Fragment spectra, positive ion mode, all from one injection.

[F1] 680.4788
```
495.2651: 98 = C30H40O4P+
496.2660: 40
537.4875: 38
538.4938: 28 = C37H64NO+
551.3279: 96 = C34H48O4P+
552.3340: 34
607.3898: 100 = C38H56O4P+ (C4H11N lost)
608.3958: 28
663.4548: 83 = C42H64O4P+ (NH3 lost)
664.4619: 49
```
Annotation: Best ion formula, uncertain: C42H67NO4P+. Eluted at 9.6 min.

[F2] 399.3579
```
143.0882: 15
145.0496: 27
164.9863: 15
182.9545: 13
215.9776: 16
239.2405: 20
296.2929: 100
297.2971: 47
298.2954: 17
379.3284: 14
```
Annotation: Best ion formula, uncertain: C23H47N2O3+. Much of the strong signal is not assigned to this ion. Eluted at 6.7 min.

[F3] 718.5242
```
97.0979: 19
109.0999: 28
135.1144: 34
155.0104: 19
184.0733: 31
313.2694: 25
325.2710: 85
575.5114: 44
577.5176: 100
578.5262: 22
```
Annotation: Formula: undetermined. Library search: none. Eluted at 9.2 min.

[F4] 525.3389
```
129.1016: 20 = C6H13N2O+
147.1124: 14 = C6H15N2O2+
166.0834: 12
195.1121: 12 = C10H15N2O2+
199.1056: 14
226.1556: 15
240.0603: 13 = C9H10N3O5+
244.1655: 77 = C11H22N3O3+
341.2182: 100 = C16H29N4O4+
342.2215: 20
```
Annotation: Best ion formula, uncertain: C25H45N6O6+. Eluted at 0.9 min.

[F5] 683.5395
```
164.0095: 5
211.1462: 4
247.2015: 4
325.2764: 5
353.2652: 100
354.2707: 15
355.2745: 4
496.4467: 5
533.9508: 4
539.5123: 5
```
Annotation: Best ion formula, uncertain: C38H76NaO8+. The call may need more than this one scan. Eluted at 8.4 min.

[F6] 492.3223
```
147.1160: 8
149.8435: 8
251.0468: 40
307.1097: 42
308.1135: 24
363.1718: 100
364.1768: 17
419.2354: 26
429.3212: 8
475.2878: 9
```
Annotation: Best ion formula, uncertain: C30H42N3O3+. Eluted at 8.4 min.

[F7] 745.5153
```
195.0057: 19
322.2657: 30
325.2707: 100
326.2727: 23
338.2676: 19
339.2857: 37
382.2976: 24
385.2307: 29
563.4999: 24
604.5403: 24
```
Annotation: Formula: undetermined. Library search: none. Eluted at 9.2 min.

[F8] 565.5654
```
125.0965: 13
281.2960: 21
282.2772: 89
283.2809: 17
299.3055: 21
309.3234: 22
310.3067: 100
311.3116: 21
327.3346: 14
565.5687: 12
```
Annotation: Best ion formula, uncertain: C36H73N2O2+. Much of the strong signal is not assigned to this ion. Eluted at 10.3 min.

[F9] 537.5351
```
254.2445: 8
256.2635: 9 = C16H34NO+
281.2935: 13 = C18H37N2+
282.2774: 100 = C18H36NO+
283.2828: 13
284.2899: 6
299.3053: 29 = C18H39N2O+
300.3087: 11
497.2794: 12
498.2804: 9
```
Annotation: C34H69N2O2+; most likely C34H68N2O2 as [M+H]+. No structure assigned. Eluted at 10.5 min.
Possible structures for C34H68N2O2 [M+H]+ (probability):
- N-[2-(hexadecanoylamino)ethyl]hexadecanamide, CCCCCCCCCCCCCCCC(=O)NCCNC(=O)CCCCCCCCCCCCCCC, p=0.22
- 2-hexyl-N-[2-(2-hexyldecanoylamino)ethyl]decanamide, CCCCCCCCC(CCCCCC)C(=O)NCCNC(=O)C(CCCCCC)CCCCCCCC, p=0.04
- not listed, p=0.74

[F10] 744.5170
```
149.1289: 34
184.0712: 33 = C5H15NO4P+
207.9963: 37
308.2563: 39 = C19H34NO2+
311.2931: 58 = C20H39O2+
325.2706: 100 = C20H37O3+
326.2758: 34
339.2897: 43 = C21H39O3+
563.5038: 31 = C36H67O4+
605.5399: 31
```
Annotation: Best ion formula, uncertain: C40H75NO9P+. Eluted at 9.5 min.

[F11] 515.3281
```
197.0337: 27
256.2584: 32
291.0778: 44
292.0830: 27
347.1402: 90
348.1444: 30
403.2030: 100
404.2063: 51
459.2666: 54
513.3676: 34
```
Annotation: Best ion formula, uncertain: C31H48O4P+. This scan alone may not settle the call. Much of the strong signal is not assigned to this ion. Eluted at 9.6 min.

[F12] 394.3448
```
86.0981: 5
127.0158: 5
134.0959: 47 = C9H12N+
135.0984: 15
292.7154: 5
301.2180: 6
304.9488: 5
324.2627: 5
385.8890: 5
394.3436: 100 = C28H44N+ (precursor)
```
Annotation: Best ion formula, uncertain: C28H44N+. The call may need more than this one scan. Eluted at 10.6 min.
Possible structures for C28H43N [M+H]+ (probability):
- DODPA, CC(C)(C)CC(C)(C)c1ccc(Nc2ccc(C(C)(C)CC(C)(C)C)cc2)cc1, p=0.25
- not listed, p=0.75

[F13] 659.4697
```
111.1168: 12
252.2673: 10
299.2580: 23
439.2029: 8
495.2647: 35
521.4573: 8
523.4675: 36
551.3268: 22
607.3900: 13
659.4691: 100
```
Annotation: By mass alone: 111.1168 C8H15+. Formula: undetermined. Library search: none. Eluted at 9.5 min.

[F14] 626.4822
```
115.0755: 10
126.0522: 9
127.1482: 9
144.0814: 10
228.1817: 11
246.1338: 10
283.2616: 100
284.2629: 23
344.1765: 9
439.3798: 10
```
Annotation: By mass alone: 144.0814 C10H10N+, 127.1482 C9H19+. Formula: undetermined. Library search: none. Eluted at 8.8 min.

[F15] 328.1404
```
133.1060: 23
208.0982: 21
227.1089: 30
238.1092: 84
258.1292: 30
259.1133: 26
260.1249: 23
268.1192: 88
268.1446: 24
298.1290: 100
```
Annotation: Precursor loses CH2O to 298.1290, C2H4O2 to 268.1192. Formula: undetermined. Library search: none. Eluted at 5.5 min.

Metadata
Species named by the depositors: Homo sapiens
MS platform: maXis
Preparation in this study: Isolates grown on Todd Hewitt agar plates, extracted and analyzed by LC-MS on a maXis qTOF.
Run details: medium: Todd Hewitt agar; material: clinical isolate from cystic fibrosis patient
Data set: CF Strains Todd Hewitt Agar
MassIVE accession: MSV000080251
